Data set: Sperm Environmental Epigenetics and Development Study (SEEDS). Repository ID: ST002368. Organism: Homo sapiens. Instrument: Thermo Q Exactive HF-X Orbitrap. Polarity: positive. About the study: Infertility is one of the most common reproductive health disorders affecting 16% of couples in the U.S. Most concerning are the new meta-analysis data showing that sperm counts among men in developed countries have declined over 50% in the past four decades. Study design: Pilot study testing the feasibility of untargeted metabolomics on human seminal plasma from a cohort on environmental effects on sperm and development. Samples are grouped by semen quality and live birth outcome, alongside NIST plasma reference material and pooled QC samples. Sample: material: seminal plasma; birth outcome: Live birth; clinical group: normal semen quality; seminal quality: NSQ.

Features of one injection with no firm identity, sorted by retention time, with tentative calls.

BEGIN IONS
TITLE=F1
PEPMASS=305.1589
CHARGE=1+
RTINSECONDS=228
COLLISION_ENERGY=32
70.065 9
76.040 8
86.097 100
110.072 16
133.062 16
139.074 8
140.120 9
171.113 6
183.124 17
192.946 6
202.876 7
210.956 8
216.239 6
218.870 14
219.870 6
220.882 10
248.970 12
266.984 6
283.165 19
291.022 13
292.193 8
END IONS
Fragments with one fitting formula: 110.072 C5H8N3+, 86.097 C5H12N+, 70.065 C4H8N+. Often a marker: 110.072 (histidine immonium), 86.097 (leucine or isoleucine immonium); isomers are possible.

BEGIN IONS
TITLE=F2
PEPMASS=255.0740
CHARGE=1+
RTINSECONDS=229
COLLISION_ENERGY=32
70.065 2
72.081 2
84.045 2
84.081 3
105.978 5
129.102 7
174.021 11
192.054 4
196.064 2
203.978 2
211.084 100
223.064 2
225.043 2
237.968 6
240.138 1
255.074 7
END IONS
Losses from the precursor: CO2 to 211.084. Fragments with one fitting formula: 129.102 C6H13N2O+.

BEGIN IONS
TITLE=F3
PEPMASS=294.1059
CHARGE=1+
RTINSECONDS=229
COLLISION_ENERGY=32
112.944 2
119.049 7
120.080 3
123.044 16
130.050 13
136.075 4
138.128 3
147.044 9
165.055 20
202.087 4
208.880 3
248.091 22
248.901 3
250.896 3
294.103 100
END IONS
Fragments with one fitting formula: 136.075 C8H10NO+, 130.050 C5H8NO3+, 123.044 C7H7O2+. Often a marker: 136.075 (tyrosine immonium); isomers are possible. The spectrum may be mixed.

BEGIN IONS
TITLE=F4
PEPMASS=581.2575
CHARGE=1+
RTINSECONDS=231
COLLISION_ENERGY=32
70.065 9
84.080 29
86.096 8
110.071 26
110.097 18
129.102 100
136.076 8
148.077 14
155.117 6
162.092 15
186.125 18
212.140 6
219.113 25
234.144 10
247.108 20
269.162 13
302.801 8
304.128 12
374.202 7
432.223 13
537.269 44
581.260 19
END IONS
Tentative formulas, best first: C23H42N4O11P+, score 0.45. Losses from the precursor: CO2 to 537.269. Fragments with one fitting formula: 129.102 C6H13N2O+, 110.071 C5H8N3+, 84.080 C5H10N+. Often a marker: 110.071 (histidine immonium), 84.080 (lysine or pipecolate immonium); isomers are possible.

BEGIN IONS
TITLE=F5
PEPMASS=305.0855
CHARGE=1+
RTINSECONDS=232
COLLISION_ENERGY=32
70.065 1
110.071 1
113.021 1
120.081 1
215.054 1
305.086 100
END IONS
Likely formula C11H14N4O5 ([M+Na]+, ion C11H14N4NaO5+). This ion alone may not settle the call. (p = 0.86)

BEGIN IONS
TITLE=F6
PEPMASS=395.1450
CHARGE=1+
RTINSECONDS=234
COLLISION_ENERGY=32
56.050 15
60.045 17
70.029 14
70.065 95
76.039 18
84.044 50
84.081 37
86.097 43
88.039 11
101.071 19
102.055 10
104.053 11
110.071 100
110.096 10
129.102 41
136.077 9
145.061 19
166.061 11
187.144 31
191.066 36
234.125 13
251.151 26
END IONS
Fragments with one fitting formula: 110.071 C5H8N3+, 84.044 C4H6NO+, 70.065 C4H8N+. Often a marker: 110.071 (histidine immonium), 84.044 (glutamate or glutamine fragment), 70.065 (proline immonium); isomers are possible. The spectrum may be mixed.

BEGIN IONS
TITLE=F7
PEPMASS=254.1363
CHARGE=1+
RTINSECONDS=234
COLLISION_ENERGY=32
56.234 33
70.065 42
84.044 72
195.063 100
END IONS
Likely formula C11H21NO4 ([M+Na]+, ion C11H21NNaO4+). This scan alone may not settle the call. (p = 0.71)

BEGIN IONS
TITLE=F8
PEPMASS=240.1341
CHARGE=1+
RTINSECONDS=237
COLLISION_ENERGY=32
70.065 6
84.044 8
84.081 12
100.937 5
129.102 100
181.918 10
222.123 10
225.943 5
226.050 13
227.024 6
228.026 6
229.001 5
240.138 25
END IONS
Likely formula C11H17N3O3 ([M+H]+, ion C11H18N3O3+). Likely class: Carboxylic acids and derivatives. (p = 0.88).
Chance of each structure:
O=C1CCC(C(=O)NC2CCCCNC2=O)N1 as [M+H]+ (in silico) 0.20
PyroGlu-Lys, NCCCCC(NC(=O)C1CCC(=O)N1)C(=O)O as [M+H-H2O]+ 0.03
something else 0.77

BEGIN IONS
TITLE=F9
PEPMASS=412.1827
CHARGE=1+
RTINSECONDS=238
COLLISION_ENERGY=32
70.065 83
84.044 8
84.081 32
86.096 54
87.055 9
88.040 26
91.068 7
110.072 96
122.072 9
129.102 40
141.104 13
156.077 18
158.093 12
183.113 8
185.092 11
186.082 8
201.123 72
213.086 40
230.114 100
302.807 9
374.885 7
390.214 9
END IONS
Tentative formulas, best first: C17H26N5O7+, score 0.30. Fragments with one fitting formula: 110.072 C5H8N3+, 86.096 C5H12N+, 70.065 C4H8N+. Often a marker: 110.072 (histidine immonium), 86.096 (leucine or isoleucine immonium), 70.065 (proline immonium); isomers are possible.

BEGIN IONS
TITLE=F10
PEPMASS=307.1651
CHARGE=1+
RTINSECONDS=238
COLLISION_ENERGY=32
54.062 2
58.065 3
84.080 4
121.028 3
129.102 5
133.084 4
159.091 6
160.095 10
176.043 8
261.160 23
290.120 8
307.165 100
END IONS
Best ion formula, uncertain: C16H23N2O4+. (p = 0.76).
Chance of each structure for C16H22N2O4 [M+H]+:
Cc1ccc(C2NC(CC(C)C)(C(=O)O)CC2C(=O)O)nc1 0.12
something else 0.88

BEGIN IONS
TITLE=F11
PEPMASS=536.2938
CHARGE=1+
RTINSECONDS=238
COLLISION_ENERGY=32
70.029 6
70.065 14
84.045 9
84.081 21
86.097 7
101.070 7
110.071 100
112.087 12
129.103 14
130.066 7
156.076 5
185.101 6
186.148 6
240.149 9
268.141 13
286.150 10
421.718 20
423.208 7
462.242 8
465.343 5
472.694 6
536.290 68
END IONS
Fragments with one fitting formula: 110.071 C5H8N3+, 84.081 C5H10N+, 70.065 C4H8N+. Often a marker: 110.071 (histidine immonium), 84.081 (lysine or pipecolate immonium); isomers are possible. The spectrum may be mixed.

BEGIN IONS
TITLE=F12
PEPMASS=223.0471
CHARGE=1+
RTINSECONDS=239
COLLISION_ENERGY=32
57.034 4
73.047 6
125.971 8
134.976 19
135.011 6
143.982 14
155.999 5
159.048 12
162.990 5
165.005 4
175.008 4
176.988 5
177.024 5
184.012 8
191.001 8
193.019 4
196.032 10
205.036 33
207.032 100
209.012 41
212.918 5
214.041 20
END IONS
Reads as metal adduct ion. (p = 0.95) The spectrum may be mixed.

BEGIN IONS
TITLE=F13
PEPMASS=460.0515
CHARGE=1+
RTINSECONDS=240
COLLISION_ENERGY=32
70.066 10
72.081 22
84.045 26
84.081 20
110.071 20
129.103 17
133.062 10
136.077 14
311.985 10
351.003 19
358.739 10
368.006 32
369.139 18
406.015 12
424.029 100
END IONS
Fragments with one fitting formula: 110.071 C5H8N3+, 84.081 C5H10N+, 72.081 C4H10N+. Often a marker: 110.071 (histidine immonium), 84.081 (lysine or pipecolate immonium); isomers are possible.

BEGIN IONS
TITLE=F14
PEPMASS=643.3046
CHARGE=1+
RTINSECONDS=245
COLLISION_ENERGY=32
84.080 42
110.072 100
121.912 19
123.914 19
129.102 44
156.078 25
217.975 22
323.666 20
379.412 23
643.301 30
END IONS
Best ion formula, uncertain: C26H43N8O11+. (p = 0.57).
Chance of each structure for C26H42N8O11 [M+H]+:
CC(O)C(NC(=O)CCC(N)C(=O)O)C(=O)NC(CCC(=O)O)C(=O)NC(CCCCN)C(=O)NC(Cc1cnc[nH]1)C(=O)O (in silico) 0.12
something else 0.88

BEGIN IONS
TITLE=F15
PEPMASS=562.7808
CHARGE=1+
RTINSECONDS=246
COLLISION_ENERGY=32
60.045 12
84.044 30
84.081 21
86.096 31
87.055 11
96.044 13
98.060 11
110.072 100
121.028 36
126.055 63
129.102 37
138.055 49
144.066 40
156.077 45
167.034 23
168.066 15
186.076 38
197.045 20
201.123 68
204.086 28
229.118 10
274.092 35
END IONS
Fragments with one fitting formula: 138.055 C7H8NO2+, 126.055 C6H8NO2+, 110.072 C5H8N3+. Often a marker: 110.072 (histidine immonium); isomers are possible.

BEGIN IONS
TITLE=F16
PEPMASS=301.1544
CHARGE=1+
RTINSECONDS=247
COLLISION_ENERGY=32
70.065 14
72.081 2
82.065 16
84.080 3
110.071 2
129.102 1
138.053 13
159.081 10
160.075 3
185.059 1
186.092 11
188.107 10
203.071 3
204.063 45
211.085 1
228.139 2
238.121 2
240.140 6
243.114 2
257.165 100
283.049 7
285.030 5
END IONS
Best ion formula, uncertain: C17H21N2O3+. The call may need more than this one scan. (p = 0.74)

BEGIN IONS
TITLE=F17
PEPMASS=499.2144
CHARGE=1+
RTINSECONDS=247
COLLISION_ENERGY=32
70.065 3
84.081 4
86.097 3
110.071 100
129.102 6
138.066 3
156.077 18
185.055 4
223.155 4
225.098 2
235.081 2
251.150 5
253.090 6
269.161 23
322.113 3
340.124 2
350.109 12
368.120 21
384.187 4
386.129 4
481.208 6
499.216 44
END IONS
Best ion formula, uncertain: C20H31N6O9+. (p = 0.60)

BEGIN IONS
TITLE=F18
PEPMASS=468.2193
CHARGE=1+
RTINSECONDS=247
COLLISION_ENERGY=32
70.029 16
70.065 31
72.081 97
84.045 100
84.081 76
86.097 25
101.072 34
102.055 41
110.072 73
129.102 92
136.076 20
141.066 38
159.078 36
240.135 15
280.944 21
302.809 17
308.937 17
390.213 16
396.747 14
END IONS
Tentative formulas, best first: C18H34N3O11+, score 0.26. Fragments with one fitting formula: 129.102 C6H13N2O+, 84.045 C4H6NO+, 72.081 C4H10N+. Often a marker: 84.045 (glutamate or glutamine fragment); isomers are possible. The spectrum may be mixed.

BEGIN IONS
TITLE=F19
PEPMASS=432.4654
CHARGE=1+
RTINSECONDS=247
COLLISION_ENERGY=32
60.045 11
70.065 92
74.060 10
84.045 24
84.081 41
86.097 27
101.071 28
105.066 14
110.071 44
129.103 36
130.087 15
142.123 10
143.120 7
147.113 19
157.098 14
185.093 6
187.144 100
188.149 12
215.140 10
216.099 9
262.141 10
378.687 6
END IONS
Fragments with one fitting formula: 110.071 C5H8N3+, 84.081 C5H10N+, 70.065 C4H8N+. Often a marker: 110.071 (histidine immonium), 84.081 (lysine or pipecolate immonium), 70.065 (proline immonium); isomers are possible. The spectrum may be mixed.

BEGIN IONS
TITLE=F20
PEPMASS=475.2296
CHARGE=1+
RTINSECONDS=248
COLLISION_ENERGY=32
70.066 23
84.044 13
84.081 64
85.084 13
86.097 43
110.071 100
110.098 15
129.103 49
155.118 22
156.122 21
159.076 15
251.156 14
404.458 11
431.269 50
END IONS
Fragments with one fitting formula: 129.103 C6H13N2O+, 110.071 C5H8N3+, 84.081 C5H10N+. Often a marker: 110.071 (histidine immonium), 84.081 (lysine or pipecolate immonium); isomers are possible.

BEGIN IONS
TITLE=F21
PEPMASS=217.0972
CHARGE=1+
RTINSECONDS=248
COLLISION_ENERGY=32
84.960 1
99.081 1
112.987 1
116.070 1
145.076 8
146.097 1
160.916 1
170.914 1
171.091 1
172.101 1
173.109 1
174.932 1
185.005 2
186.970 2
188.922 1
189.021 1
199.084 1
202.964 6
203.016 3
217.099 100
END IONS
Likely formula C12H12N2O2 ([M+H]+, ion C12H13N2O2+).

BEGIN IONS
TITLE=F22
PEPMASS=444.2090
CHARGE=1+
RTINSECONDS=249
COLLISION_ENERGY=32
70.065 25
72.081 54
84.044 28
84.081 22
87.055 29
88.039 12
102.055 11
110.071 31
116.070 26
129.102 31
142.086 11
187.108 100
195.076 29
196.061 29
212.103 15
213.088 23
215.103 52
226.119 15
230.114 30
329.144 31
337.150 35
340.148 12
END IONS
Tentative formulas, best first: C18H30N5O8+, score 0.22. Fragments with one fitting formula: 129.102 C6H13N2O+, 110.071 C5H8N3+, 72.081 C4H10N+. Often a marker: 110.071 (histidine immonium); isomers are possible.
